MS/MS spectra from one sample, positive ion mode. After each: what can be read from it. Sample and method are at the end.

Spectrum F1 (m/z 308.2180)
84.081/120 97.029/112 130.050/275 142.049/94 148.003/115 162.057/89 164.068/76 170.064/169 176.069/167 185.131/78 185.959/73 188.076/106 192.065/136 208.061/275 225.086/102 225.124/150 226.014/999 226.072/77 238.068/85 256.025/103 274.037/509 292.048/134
Tentative composition C13H30N3O5+. This scan alone may not settle the call. Much of the strong signal is not assigned to this ion. Elutes at 0.2 min.

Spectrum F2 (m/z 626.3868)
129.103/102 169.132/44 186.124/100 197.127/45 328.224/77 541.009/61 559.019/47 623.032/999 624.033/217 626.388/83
C29H52N7O8+; most likely C29H51N7O8 as [M+H]+. No structure assigned. Much of the strong signal is not assigned to this ion. Elutes at 3.1 min.

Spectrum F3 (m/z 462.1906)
84.045/57[C4H6NO+] 85.039/66[C3H5N2O+] 109.101/78[C8H13+] 130.050/312[C5H8NO3+] 131.044/170[C4H7N2O3+] 137.097/111[C9H13O+] 140.016/94[C6H6NOS+] 145.061/140[C5H9N2O3+] 155.109/82 162.021/259 163.026/97 177.032/999 179.050/222[C13H7O+] 185.039/99 230.118/134[C14H16NO2+] 231.040/182[C11H7N2O4+] 233.062/70 243.044/102 252.074/74 288.066/68[C10H14N3O5S+ (C9H18O3 lost)] 387.155/101 462.190/80[C19H32N3O8S+ (precursor)]
C19H32N3O8S+; most likely C19H31N3O8S as [M+H]+. No structure assigned. Class: Carboxylic acids and derivatives. Elutes at 3.6 min.

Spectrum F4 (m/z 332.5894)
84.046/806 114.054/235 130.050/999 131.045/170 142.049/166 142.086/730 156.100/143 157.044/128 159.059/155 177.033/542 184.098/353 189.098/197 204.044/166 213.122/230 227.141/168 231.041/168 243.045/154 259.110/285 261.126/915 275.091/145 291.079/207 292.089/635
By mass alone: 130.050 C5H8NO3+. Elutes at 0.7 min.

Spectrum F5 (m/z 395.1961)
149.021/45 226.123/60[C15H16NO+ (C8H11NO3 lost)] 271.123/123 272.129/999[C16H18NO3+ (C7H9NO lost)] 273.132/206 295.000/46
Tentative composition C23H27N2O4+. Elutes at 4.7 min.

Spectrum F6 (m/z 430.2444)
84.084/41 99.044/65[C5H7O2+] 102.090/54 115.040/160[C5H7O3+ (piece *C(=O)CCC(=O)OC)] 123.117/231[C9H15+] 159.064/264 216.123/999[C10H18NO4+] 217.125/96 430.244/79[C21H36NO8+ (precursor)]
[M+H]+ of C21H35NO8, probably COC(=O)CCC(=O)OCCN1C(C)(C)CC(OC(=O)CCC(=O)OC)CC1(C)C. Elutes at 3.4 min.
Structure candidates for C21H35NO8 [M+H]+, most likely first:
  COC(=O)CCC(=O)OCCN1C(C)(C)CC(OC(=O)CCC(=O)OC)CC1(C)C 78%
  none of these 22%

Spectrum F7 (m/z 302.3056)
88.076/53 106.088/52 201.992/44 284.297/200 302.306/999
C18H40NO2+; most likely C18H39NO2 as [M+H]+. No structure assigned. Elutes at 5.9 min.

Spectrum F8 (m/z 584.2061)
147.059/397[C5H11N2OS+] 149.075/158[C5H13N2OS+] 177.034/147 181.046/108 209.003/65[C8H5N2O3S+] 231.045/246 254.062/59[C6H12N3O8+] 288.067/69 293.095/61[C5H17N4O10+] 296.064/77 325.099/999[C9H17N4O9+] 326.101/116 327.098/109 379.110/116 436.134/83 437.156/119 454.146/267[C17H30N2O8S2+•] 509.175/97[C19H33N4O8S2+ (C2H5NO2 lost)] 558.028/64 566.196/77[C21H36N5O9S2+ (H2O lost)] 567.198/80 584.211/74[C21H38N5O10S2+ (precursor)]
Tentative composition C21H38N5O10S2+. Elutes at 1.8 min.

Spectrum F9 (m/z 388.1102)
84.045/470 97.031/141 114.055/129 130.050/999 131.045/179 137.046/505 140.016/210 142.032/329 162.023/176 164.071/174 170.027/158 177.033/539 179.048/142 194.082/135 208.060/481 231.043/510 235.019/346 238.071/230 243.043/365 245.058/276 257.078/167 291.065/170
By mass alone: 130.050 C5H8NO3+, 114.055 C5H8NO2+. Elutes at 0.4 min.

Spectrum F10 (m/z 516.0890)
136.062/999[C5H6N5+] 137.064/95 429.024/74 447.031/128[C10H17N4O12P2+ (C4H7N lost)] 502.072/88
C14H24N5O12P2+; most likely C14H23N5O12P2 as [M+H]+. No structure assigned. Elutes at 0.8 min.
Structure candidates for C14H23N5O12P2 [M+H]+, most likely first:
  CC(O)C(O)COP(=O)(O)OP(=O)(O)OCC1OC(n2cnc3c(N)ncnc32)C(O)C1O 50%
  none of these 50%

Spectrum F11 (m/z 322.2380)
122.060/37[C7H8NO+] 123.067/48 136.076/91[C8H10NO+ (C11H22O2 lost)] 179.130/109[C11H17NO+•] 192.139/39[C12H18NO+ (C7H14O2 lost)] 262.217/151[C17H28NO+ (C2H4O2 lost)] 263.223/27 290.211/566[C18H28NO2+ (CH4O lost)] 291.218/134 322.237/999[C19H32NO3+ (precursor)]
[M+H]+ of C19H31NO3; a weak lead is methyl 12-(5-hydroxy-6-methyl-2-pyridinyl)dodecanoate, COC(=O)CCCCCCCCCCCc1ccc(O)c(C)n1 or something close to it. Elutes at 4.8 min.
Structure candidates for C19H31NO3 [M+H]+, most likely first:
  methyl 12-(5-hydroxy-6-methyl-2-pyridinyl)dodecanoate, COC(=O)CCCCCCCCCCCc1ccc(O)c(C)n1 27%
  none of these 73%

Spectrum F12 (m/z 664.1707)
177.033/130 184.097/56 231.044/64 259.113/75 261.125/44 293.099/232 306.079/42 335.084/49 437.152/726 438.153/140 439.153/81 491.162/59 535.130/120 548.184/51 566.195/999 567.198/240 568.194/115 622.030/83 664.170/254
Precursor loses H3PO4 to 566.195, C5H7NO3 to 535.130. Elutes at 0.7 min.

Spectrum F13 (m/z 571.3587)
86.097/122[C5H12N+] 112.086/37[C5H10N3+] 215.114/93[C8H15N4O3+] 227.138/188[C9H17N5O2+•] 227.174/32[C8H19N8+] 228.173/22 253.167/49[C14H23NO3+•] 328.194/40[C9H26N7O6+] 340.216/21 366.249/21[C17H36NO7+] 496.331/29 514.334/29 571.357/999[C25H47N8O7+ (precursor)]
Tentative composition C25H47N8O7+. This scan alone may not settle the call. Elutes at 3.3 min.

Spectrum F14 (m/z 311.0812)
92.051/74 108.044/408[C6H6NO+] 131.003/44 154.060/121 155.070/86[C8H11O3+ (C4H4N4OS lost)] 156.012/321[C6H6NO2S+ (piece *S(=O)(=O)c1ccc(N)cc1)] 156.077/999[C6H10N3O2+ (piece *Nc1cc(OC)nc(OC)n1)] 157.079/44 173.060/76 218.028/44[C11H8NO2S+ (CH7N3O2 lost)] 245.101/97 311.080/128[C12H15N4O4S+ (precursor)]
[M+H]+ of C12H14N4O4S, probably Sulfadimethoxine, COc1cc(NS(=O)(=O)c2ccc(N)cc2)nc(OC)n1. Elutes at 3.9 min.
Structure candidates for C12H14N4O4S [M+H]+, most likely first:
  Sulfadimethoxine, COc1cc(NS(=O)(=O)c2ccc(N)cc2)nc(OC)n1 78%
  sulphamoprine, COc1cc(OC)nc(NS(=O)(=O)c2ccc(N)cc2)n1 9%
  Sulfadoxine, COc1ncnc(NS(=O)(=O)c2ccc(N)cc2)c1OC 5%
  none of these 8%

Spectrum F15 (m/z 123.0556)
78.035/322[C5H4N+ (CH3NO lost)] 80.051/999[C5H6N+ (HNCO lost)] 81.054/75 96.045/309[C5H6NO+ (HCN lost)] 105.045/43[C6H5N2+ (H2O lost)] 106.029/50[C6H4NO+ (NH3 lost)] 111.032/75 123.056/959[C6H7N2O+ (precursor)]
[M+H]+ of C6H6N2O, probably Nicotinamide, NC(=O)c1cccnc1. This scan alone may not settle the call. Elutes at 0.3 min.
Structure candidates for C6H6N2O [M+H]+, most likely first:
  Nicotinamide, NC(=O)c1cccnc1 80%
  none of these 20%

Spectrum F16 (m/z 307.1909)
123.080/57[C8H11O+ (C10H16O3 lost)] 151.075/999[C9H11O2+ (C9H16O2 lost)] 152.076/128 177.091/51[C11H13O2+ (C7H14O2 lost)] 191.108/104[C12H15O2+ (C6H12O2 lost)]
[M+H]+ of C18H26O4; a weak lead is 5'-Carboxy-gamma-chromanol, Cc1c(O)cc2c(c1C)OC(C)(CCCC(C)C(=O)O)CC2 or something close to it. Elutes at 4.6 min.
Structure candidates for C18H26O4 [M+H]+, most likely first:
  5'-Carboxy-gamma-chromanol, Cc1c(O)cc2c(c1C)OC(C)(CCCC(C)C(=O)O)CC2 45%
  Cc1cc(O)c(C)c2c1OC(C)(CCCC(C)C(=O)O)CC2 (in silico) 3%
  none of these 52%

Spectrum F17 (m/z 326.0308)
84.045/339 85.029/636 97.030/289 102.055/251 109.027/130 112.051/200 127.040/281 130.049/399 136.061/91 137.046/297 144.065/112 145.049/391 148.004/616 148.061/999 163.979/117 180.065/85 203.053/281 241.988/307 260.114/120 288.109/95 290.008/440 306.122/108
Precursor loses C6H10O5 to 163.979. By mass alone: 144.065 C6H10NO3+, 137.046 C5H5N4O+, 112.051 C4H6N3O+, 102.055 C4H8NO2+, 85.029 C4H5O2+, 84.045 C4H6NO+. Often a marker: 84.045 (glutamate or glutamine fragment); isomers are possible. Elutes at 0.3 min.

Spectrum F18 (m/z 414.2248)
86.098/50 104.108/259[C5H14NO+] 125.001/87[C2H6O4P+] 184.074/999[C5H15NO4P+] 185.078/65 231.161/43 414.225/168[C17H37NO8P+ (precursor)]
Tentatively the lipid LPC 9:0;O (C17H36NO8P, [M+H]+). Elutes at 3.0 min.

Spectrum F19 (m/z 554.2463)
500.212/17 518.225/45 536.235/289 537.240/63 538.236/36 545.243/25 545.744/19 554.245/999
Tentative formulas, best first: C34H37NO4P+ (score 0.09, explains 51%). Precursor loses H2O to 536.235, 2 H2O to 518.225. Elutes at 4.1 min.

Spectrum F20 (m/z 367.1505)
118.065/166[C8H8N+] 130.065/316[C9H8N+ indolylmethyl (quinolinium)] 132.080/195 144.080/497[C10H10N+] 145.082/85 146.060/855[C9H8NO+] 147.064/113 154.051/113[C7H8NO3+] 156.082/296[C11H10N+] 168.080/131 170.058/135[C8H10O4+•] 172.059/114 183.091/137[C12H11N2+ (C5H12O7 lost)] 188.071/999[C11H10NO2+ (C6H13NO5 lost)] 189.077/107 218.064/186 220.080/90 229.097/360[C13H13N2O2+ (C4H10O5 lost)] 258.110/138[C12H18O6+•] 276.126/89 303.137/106 332.113/198[C17H18NO6+ (H2O + NH3 lost)]
[M+H]+ of C17H22N2O7, probably 1-beta-D-Glucopyranosyl-L-tryptophan, NC(Cc1cn(C2OC(CO)C(O)C(O)C2O)c2ccccc12)C(=O)O. Elutes at 0.9 min.
Structure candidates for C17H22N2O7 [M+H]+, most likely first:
  1-beta-D-Glucopyranosyl-L-tryptophan, NC(Cc1cn(C2OC(CO)C(O)C(O)C2O)c2ccccc12)C(=O)O 71%
  Tryptophan 2-C-mannoside, NC(Cc1c(C2OC(CO)C(O)C(O)C2O)[nH]c2ccccc12)C(=O)O 9%
  none of these 20%

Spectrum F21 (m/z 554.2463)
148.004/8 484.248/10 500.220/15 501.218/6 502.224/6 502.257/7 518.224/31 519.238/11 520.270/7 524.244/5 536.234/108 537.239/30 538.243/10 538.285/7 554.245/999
Tentative formulas, best first: C23H40NO14+ (score 0.21, explains 40%). Elutes at 4.4 min.

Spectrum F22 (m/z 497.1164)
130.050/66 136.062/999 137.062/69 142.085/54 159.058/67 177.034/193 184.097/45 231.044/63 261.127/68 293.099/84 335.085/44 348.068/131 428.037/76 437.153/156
By mass alone: 136.062 C5H6N5+, 130.050 C5H8NO3+. Often a marker: 136.062 (protonated adenine); isomers are possible. Elutes at 0.7 min.

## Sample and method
Sample origin: Mus musculus
Instrument: impact
Study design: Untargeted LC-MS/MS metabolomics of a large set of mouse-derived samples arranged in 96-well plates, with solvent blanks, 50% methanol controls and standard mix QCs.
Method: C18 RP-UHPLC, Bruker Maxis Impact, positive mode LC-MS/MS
